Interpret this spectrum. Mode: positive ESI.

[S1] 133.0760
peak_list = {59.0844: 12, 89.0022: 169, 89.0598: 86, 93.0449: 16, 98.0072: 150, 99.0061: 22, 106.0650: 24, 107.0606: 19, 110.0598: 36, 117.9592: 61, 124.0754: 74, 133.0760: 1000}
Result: Composition C8H9N2+; not identified further. Possibly formed in the source. Eluted at 11.7 min.

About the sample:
Organism or sample type: Homo sapiens
Mass spectrometer: Q Exactive
Preparation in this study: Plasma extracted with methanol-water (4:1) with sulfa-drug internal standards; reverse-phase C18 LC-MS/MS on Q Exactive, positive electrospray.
Clinical group: sleep deprivation
Material: blood plasma
Sampling clock time: 17:20
Method: C18 positive mode Q Exactive
Extract: methanol-water (4:1)
Time: Visit2
Project: ONR Primary - Human-Plasma
